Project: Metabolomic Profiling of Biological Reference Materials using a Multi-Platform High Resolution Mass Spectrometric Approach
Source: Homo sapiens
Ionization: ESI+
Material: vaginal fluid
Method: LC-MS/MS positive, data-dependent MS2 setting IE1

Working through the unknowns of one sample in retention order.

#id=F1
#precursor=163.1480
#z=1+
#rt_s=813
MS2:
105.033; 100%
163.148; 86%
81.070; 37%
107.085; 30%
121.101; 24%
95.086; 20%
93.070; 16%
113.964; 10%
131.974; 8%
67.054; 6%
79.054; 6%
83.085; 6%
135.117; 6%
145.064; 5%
Composition C12H19+; not identified further.
Fragment ions: 163.148 C12H19+ (precursor) | 135.117 C10H15+ (loss of C2H4) | 121.101 C9H13+ (loss of C3H6) | 107.085 C8H11+ (loss of C4H8) | 95.086 C7H11+ (loss of C5H8) | 93.070 C7H9+ (loss of C5H10) | 83.085 C6H11+ (loss of C6H8) | 81.070 C6H9+ (loss of C6H10) | 79.054 C6H7+ (loss of C6H12) | 67.054 C5H7+ (loss of C7H12)

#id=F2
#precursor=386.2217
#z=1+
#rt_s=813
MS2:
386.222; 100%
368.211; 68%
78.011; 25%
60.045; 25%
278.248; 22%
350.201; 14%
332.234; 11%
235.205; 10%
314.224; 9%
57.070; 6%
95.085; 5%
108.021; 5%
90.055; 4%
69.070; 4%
Precursor loses H2O to 368.211, 2 H2O to 350.201. Small ions: 95.085 C7H11+, 90.055 C3H8NO2+, 69.070 C5H9+, 60.045 C2H6NO+, 57.070 C4H9+.

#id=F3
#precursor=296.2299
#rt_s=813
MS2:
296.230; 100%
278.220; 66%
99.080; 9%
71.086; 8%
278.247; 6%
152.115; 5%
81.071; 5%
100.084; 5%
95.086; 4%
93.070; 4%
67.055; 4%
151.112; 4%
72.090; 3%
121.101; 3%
Composition C18H31O3+; not identified further. The selected precursor is its M+1 isotope peak.

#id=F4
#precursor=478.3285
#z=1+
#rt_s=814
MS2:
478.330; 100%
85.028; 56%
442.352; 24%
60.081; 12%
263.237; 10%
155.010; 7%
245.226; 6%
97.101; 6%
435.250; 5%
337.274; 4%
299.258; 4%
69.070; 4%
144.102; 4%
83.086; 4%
Tentative composition C24H49NO6P+.
Fragment ions: 478.330 C24H49NO6P+ (precursor) | 337.274 C21H37O3+ | 299.258 C18H35O3+ | 263.237 C18H31O+ | 245.226 C18H29+ | 155.010 C3H8O5P+ | 144.102 C7H14NO2+ | 97.101 C7H13+ | 85.028 C4H5O2+ | 83.086 C6H11+ | 69.070 C5H9+ | 60.081 C3H10N+

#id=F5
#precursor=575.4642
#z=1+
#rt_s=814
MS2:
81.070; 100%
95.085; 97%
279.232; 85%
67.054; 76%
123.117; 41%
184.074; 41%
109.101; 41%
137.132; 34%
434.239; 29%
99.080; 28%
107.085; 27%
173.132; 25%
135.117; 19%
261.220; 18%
Small ions: 173.132 C13H17+, 137.132 C10H17+, 135.117 C10H15+, 123.117 C9H15+, 109.101 C8H13+, 107.085 C8H11+, 99.080 C6H11O+, 95.085 C7H11+, 81.070 C6H9+, 67.054 C5H7+.

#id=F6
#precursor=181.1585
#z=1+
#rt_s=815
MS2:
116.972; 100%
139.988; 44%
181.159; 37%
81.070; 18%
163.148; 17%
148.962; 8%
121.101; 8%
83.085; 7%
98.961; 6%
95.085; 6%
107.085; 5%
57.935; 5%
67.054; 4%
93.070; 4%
Composition C12H21O+; not identified further. Some main peaks are unassigned, so the spectrum may be mixed.

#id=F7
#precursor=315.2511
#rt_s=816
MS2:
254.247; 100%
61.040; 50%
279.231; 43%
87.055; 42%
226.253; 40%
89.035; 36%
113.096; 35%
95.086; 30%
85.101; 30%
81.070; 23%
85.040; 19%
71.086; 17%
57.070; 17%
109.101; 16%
Precursor loses 2 H2O to 279.231. Small ions: 113.096 C7H13O+, 109.101 C8H13+, 95.086 C7H11+, 87.055 C3H7N2O+, 85.101 C6H13+, 85.040 C3H5N2O+, 81.070 C6H9+, 71.086 C5H11+, 57.070 C4H9+.

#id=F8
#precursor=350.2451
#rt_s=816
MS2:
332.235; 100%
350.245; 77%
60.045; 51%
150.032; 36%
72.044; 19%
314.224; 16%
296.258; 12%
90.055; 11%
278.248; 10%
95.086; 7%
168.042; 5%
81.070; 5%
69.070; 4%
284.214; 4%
Precursor loses H2O to 332.235, 2 H2O to 314.224. Small ions: 95.086 C7H11+, 90.055 C3H8NO2+, 72.044 C3H6NO+, 60.045 C2H6NO+. Tentative formulas, best first: C17H37NO4P+ (score 0.38, explains 90%); C22H33NNaO+ (score 0.08, explains 81%).

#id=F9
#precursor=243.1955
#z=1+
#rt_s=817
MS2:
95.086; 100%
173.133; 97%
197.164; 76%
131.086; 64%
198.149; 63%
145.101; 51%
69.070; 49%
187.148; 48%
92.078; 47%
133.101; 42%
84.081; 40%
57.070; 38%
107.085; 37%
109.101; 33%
Small ions: 109.101 C8H13+, 95.086 C7H11+, 69.070 C5H9+, 57.070 C4H9+.

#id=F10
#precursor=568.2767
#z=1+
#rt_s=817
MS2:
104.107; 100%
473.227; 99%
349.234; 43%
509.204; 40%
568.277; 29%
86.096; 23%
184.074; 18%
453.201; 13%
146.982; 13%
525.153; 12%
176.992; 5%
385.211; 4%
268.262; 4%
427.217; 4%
Tentative composition C25H46NO11S+. The call may need more than this one scan.
Fragment ions: 568.277 C25H46NO11S+ (precursor) | 509.204 C22H37O11S+ (loss of C3H9N) | 184.074 C9H12O4+•

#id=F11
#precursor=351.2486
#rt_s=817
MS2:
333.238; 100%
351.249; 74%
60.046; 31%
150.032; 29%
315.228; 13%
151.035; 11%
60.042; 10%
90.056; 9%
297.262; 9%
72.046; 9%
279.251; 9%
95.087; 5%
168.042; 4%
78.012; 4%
Precursor loses H2O to 333.238, 2 H2O to 315.228.

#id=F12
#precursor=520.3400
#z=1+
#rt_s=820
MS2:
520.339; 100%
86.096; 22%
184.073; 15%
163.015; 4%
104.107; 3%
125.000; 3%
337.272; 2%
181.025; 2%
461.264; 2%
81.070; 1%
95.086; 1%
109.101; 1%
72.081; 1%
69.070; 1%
Ion C26H51NO7P+, likely [M+H]+ of C26H50NO7P; structure open.
Fragment ions: 520.339 C26H51NO7P+ (precursor) | 184.073 C5H15NO4P+ | 181.025 C5H10O5P+ | 163.015 C5H8O4P+ | 125.000 C2H6O4P+ | 109.101 C8H13+ | 104.107 C5H14NO+ | 95.086 C7H11+ | 86.096 C5H12N+ | 81.070 C6H9+ | 72.081 C4H10N+

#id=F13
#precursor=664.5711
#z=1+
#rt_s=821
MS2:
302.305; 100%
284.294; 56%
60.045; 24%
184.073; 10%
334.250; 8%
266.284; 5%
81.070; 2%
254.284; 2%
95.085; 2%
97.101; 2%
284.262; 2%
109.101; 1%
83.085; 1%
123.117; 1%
Tentative formulas, best first: C37H78NO8+ (score 0.83, explains 94%). Under C37H78NO8+: peaks explained: 302.305 C18H40NO2+, 284.294 C18H38NO+, 266.284 C18H36N+.

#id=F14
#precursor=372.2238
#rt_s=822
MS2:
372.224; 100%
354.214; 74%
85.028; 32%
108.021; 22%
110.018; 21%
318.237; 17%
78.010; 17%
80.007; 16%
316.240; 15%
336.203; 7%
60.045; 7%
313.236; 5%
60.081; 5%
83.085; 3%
Tentative composition C18H38Cl2NO2+. The selected precursor is its M+2 isotope peak.

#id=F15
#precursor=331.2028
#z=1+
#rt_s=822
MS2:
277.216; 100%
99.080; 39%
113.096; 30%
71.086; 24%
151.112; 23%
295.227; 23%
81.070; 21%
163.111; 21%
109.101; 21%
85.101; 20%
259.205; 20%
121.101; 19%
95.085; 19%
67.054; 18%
Precursor loses HCl to 295.227. Small ions: 163.111 C11H15O+, 151.112 C10H15O+, 121.101 C9H13+, 113.096 C7H13O+, 109.101 C8H13+, 99.080 C6H11O+, 95.085 C7H11+, 85.101 C6H13+, 81.070 C6H9+, 71.086 C5H11+, 67.054 C5H7+.

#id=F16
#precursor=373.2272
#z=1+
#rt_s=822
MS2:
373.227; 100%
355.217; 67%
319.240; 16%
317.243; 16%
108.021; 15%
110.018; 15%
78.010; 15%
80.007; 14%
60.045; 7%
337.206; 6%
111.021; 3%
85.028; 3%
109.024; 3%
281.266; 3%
Tentative composition C25H29N2O+.
Fragment ions: 373.227 C25H29N2O+ (precursor) | 355.217 C25H27N2+ (loss of H2O) | 60.045 C2H6NO+

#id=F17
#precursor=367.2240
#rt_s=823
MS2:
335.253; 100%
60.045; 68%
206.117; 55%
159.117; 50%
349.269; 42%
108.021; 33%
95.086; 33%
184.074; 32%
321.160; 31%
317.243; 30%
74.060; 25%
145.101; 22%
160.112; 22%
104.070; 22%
Small ions: 160.112 C11H14N+, 159.117 C12H15+, 145.101 C11H13+, 104.070 C4H10NO2+, 95.086 C7H11+, 74.060 C3H8NO+, 60.045 C2H6NO+.

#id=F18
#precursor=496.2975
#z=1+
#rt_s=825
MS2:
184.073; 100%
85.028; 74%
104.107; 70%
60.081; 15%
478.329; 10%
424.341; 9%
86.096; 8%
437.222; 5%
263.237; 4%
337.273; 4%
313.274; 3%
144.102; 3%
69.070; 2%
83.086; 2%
Small ions: 104.107 C5H14NO+, 86.096 C5H12N+, 85.028 C4H5O2+, 60.081 C3H10N+.

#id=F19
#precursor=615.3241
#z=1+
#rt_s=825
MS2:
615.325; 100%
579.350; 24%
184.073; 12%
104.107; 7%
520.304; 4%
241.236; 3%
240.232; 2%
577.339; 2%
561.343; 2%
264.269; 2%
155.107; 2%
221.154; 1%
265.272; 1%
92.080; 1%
Small ions: 155.107 C9H15O2+, 104.107 C5H14NO+.

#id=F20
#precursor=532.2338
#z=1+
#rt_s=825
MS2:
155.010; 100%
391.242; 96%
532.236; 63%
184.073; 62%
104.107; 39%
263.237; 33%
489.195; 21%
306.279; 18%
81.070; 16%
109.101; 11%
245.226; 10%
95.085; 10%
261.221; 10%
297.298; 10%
Small ions: 109.101 C8H13+, 104.107 C5H14NO+, 95.085 C7H11+, 81.070 C6H9+. Tentative formulas, best first: C26H39NNaO7S+ (score 0.26, explains 88%).

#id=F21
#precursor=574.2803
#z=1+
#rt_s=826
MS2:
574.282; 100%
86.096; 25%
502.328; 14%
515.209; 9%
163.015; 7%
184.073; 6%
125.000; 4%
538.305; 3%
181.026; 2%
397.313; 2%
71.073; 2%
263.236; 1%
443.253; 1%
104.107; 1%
Precursor loses HCl to 538.305, C3H9N to 515.209. Small ions: 86.096 C5H12N+.

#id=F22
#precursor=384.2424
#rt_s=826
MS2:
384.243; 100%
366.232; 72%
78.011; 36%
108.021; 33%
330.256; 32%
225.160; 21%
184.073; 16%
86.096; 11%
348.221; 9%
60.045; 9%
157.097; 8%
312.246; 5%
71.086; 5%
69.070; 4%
Precursor loses H2O to 366.232, 2 H2O to 348.221. Small ions: 157.097 C7H13N2O2+, 86.096 C5H12N+, 71.086 C5H11+, 69.070 C5H9+, 60.045 C2H6NO+. Tentative formulas, best first: C18H34N5O2S+ (score 0.10, explains 77%).

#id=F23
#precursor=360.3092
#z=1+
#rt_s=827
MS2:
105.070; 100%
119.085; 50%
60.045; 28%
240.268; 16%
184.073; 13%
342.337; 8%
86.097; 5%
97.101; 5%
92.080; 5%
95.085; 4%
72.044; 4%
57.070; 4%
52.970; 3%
Tentative composition C20H42NO4+. A better scan would help confirm this.
Fragment ions: 240.268 C16H34N+ | 119.085 C9H11+ | 105.070 C8H9+ | 97.101 C7H13+ | 95.085 C7H11+ | 86.097 C5H12N+ | 60.045 C2H6NO+

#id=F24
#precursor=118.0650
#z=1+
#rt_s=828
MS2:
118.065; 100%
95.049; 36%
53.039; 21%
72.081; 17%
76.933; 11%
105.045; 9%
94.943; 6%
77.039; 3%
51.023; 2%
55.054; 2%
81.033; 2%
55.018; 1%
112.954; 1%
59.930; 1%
Composition C8H8N+; not identified further.

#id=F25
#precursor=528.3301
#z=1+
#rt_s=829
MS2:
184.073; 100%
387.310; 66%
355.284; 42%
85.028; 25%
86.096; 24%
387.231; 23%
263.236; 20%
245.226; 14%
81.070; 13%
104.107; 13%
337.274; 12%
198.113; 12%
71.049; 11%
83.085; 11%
Small ions: 104.107 C5H14NO+, 86.096 C5H12N+, 85.028 C4H5O2+, 83.085 C6H11+, 81.070 C6H9+, 71.049 C4H7O+. Tentative formulas, best first: C31H46NO6+ (score 0.25, explains 95%); C24H51NO9P+ (score 0.08, explains 95%).

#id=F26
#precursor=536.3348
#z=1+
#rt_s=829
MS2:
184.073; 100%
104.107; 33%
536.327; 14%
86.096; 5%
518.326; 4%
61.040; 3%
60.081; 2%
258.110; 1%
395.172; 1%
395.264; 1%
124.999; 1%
Tentatively the lipid LPC 18:2;O (C26H50NO8P, [M+H]+).
Fragment ions: 518.326 C26H49NO7P+ (loss of H2O) | 184.073 C5H15NO4P+ | 104.107 C5H14NO+ | 86.096 C5H12N+

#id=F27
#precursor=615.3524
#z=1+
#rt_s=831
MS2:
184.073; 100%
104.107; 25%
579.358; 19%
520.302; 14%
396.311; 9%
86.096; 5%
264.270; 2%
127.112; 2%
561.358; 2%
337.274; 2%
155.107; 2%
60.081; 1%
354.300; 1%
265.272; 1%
Tentative composition C28H57ClN2O8P+. Another ion of the same compound would help confirm this.
Fragment ions: 396.311 C23H42NO4+ | 104.107 C5H14NO+ | 86.096 C5H12N+

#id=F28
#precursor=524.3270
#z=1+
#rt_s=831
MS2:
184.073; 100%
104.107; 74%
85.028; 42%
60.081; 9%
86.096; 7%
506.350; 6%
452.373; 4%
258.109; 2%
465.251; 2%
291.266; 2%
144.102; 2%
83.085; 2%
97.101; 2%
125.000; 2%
Small ions: 104.107 C5H14NO+, 86.096 C5H12N+, 85.028 C4H5O2+, 60.081 C3H10N+.

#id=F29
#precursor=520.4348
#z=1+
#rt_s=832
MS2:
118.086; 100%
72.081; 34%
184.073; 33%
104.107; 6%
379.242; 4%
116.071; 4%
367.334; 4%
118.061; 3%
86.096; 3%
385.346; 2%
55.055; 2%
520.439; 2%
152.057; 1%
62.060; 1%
Small ions: 118.086 C5H12NO2+, 104.107 C5H14NO+, 72.081 C4H10N+.
